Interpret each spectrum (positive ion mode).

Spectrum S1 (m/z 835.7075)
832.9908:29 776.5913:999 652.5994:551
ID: Tentative composition C47H98N2O7P+. What was isolated is the M+2 isotope of that ion. tR 477 s.

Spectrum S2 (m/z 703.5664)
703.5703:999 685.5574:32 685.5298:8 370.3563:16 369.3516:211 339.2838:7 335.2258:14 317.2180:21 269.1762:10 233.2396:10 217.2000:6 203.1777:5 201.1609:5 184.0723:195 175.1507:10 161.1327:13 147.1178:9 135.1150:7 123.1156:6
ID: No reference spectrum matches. Formula: undetermined. Neutral losses: H2O to 685.5574. Fragments with one fitting formula: 161.1327 C12H17+. tR 480 s.

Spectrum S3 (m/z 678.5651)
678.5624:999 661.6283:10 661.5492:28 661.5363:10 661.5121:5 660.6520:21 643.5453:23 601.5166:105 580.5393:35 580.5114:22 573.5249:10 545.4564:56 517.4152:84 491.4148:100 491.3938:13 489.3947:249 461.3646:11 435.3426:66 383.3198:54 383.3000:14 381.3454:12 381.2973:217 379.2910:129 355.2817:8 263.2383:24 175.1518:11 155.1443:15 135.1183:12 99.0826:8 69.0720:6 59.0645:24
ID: Tentative composition C41H76NO6+. tR 487 s.
Peak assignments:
  m/z 263.2383 C18H31O+
  m/z 461.3646 C29H49O4+
  m/z 489.3947 C31H53O4+ (C10H23NO2 lost)
  m/z 517.4152 C32H55NO4+•
  m/z 545.4564 C35H61O4+ (C6H15NO2 lost)
  m/z 580.5114 C39H66NO2+ (C2H10O4 lost)
  m/z 601.5166 C39H69O4+ (C2H7NO2 lost)
  m/z 661.5363 C41H73O6+ (NH3 lost)
  m/z 678.5624 precursor

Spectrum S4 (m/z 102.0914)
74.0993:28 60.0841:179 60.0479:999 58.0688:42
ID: Tentative composition C5H12NO+. Some main peaks are unassigned, so the spectrum may be mixed. tR 494 s.

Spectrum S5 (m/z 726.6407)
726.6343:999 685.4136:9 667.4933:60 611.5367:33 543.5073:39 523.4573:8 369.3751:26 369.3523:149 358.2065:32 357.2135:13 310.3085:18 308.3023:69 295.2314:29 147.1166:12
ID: Tentative composition C47H84NO4+. tR 513 s.

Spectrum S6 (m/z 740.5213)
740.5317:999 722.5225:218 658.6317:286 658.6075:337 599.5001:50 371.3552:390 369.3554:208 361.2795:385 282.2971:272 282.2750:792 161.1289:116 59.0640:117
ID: Tentative composition C41H75NO8P+. tR 515 s.

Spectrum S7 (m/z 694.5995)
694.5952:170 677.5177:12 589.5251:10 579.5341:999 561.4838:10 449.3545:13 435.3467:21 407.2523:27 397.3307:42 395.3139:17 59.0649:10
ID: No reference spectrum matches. Tentative formulas, best first: C42H80NO6+ (score 0.48, explains 73%). tR 523 s.

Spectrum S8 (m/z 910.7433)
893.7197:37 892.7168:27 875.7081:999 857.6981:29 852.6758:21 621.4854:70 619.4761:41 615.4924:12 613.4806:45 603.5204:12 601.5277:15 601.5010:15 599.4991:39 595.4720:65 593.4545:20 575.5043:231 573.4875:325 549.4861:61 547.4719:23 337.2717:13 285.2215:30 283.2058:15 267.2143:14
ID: Tentative composition C57H100NO7+. tR 532 s.
Peak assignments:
  m/z 549.4861 C35H65O4+
  m/z 573.4875 C37H65O4+
  m/z 575.5043 C37H67O4+
  m/z 595.4720 C39H63O4+
  m/z 613.4806 C39H65O5+
  m/z 621.4854 C41H65O4+
  m/z 875.7081 C57H95O6+ (H2O + NH3 lost)

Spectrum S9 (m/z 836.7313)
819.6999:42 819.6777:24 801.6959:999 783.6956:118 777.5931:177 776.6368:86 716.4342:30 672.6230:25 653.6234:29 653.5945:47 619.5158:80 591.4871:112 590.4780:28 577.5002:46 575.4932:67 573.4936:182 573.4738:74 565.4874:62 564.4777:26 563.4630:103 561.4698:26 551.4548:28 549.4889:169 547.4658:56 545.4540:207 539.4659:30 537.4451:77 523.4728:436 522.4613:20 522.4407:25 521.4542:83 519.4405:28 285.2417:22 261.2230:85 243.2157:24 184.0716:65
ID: Tentative composition C51H98NO7+. tR 536 s.
Peak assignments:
  m/z 521.4542 C33H61O4+
  m/z 523.4728 C33H63O4+
  m/z 549.4889 C35H65O4+
  m/z 573.4738 C33H65O7+
  m/z 577.5002 C33H69O7+
  m/z 591.4871 C36H65NO5+•
  m/z 801.6959 C51H93O6+ (H2O + NH3 lost)

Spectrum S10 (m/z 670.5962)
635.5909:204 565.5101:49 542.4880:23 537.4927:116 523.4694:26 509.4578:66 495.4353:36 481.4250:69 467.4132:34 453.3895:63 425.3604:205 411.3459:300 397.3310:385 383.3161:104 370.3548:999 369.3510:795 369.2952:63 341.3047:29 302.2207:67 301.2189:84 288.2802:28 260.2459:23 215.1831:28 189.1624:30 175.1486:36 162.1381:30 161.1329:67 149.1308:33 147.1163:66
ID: Tentative composition C40H80NO6+. tR 539 s.

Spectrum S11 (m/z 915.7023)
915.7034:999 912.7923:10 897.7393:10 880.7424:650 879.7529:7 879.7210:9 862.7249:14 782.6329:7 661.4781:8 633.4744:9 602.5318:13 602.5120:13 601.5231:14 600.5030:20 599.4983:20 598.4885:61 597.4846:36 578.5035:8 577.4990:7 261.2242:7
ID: The ion is C57H96NaO7+. This ion alone may not settle the call. tR 542 s.

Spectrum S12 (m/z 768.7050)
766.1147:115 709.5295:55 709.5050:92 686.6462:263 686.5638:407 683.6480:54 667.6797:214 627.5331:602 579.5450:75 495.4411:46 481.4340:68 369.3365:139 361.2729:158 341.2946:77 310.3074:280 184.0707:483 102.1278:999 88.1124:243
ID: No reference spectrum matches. Formula: undetermined. Fragments with one fitting formula: 102.1278 C6H16N+, 88.1124 C5H14N+. tR 549 s.

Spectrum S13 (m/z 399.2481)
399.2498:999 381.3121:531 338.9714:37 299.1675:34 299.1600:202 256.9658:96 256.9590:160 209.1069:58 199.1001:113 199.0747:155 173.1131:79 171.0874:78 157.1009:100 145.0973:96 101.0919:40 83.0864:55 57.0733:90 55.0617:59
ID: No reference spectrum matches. Formula: undetermined. Fragments with one fitting formula: 157.1009 C12H13+, 83.0864 C6H11+. tR 550 s.

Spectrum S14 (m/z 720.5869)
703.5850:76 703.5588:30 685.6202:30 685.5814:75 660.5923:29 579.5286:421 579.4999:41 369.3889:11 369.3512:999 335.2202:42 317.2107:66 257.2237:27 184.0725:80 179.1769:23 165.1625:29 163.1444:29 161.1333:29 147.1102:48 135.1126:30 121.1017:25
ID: [M+NH4]+ of C47H74O4; best candidate, uncertain: CCCCCC(O)C=CC1C(=O)C=CC1CC=CCCCC(=O)OC1CCC2(C)C(=CCC3C2CCC2(C)C(C(C)CCCC(C)C)CCC32)C1. Class: Steroids and steroid derivatives. tR 559 s.
Structure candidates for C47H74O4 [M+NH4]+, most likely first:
  CCCCCC(O)C=CC1C(=O)C=CC1CC=CCCCC(=O)OC1CCC2(C)C(=CCC3C2CCC2(C)C(C(C)CCCC(C)C)CCC32)C1: 70%
  other: 30%
Peak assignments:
  m/z 317.2107 C20H29O3+
  m/z 335.2202 C20H31O4+
  m/z 369.3512 C27H45+

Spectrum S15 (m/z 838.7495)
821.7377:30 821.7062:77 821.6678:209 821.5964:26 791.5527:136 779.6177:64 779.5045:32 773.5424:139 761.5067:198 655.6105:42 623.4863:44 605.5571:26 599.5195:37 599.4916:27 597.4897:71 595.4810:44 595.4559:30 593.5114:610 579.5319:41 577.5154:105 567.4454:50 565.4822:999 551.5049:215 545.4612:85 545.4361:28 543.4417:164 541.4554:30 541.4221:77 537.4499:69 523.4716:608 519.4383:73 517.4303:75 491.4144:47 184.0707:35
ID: Tentative composition C51H100NO7+. tR 561 s.
Peak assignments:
  m/z 523.4716 C33H63O4+
  m/z 537.4499 C33H61O5+
  m/z 551.5049 C35H67O4+
  m/z 565.4822 C35H65O5+
  m/z 577.5154 C37H69O4+
  m/z 579.5319 C37H71O4+
  m/z 593.5114 C37H69O5+

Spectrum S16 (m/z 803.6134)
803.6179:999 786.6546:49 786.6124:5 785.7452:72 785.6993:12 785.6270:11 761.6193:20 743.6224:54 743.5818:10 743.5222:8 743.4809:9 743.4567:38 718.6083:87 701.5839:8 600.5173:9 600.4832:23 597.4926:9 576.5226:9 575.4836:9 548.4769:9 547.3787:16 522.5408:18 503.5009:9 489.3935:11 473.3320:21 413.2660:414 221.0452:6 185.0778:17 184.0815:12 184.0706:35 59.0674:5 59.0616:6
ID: Tentative composition C50H84NaO6+. tR 564 s.
Peak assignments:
  m/z 185.0778 C7H14NaO4+
  m/z 718.6083 C45H82O6+•
  m/z 743.6224 C47H83O6+ (C3HNa lost)
  m/z 803.6179 precursor

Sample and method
Organism: Homo sapiens
Study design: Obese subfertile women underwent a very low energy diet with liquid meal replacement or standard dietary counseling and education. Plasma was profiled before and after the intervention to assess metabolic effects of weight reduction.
Material: plasma
Data set: Metabolomics Workbench ST000708 - GNPS - Metabolic effects of weight reduction of very low energy diet vs dietary counseling
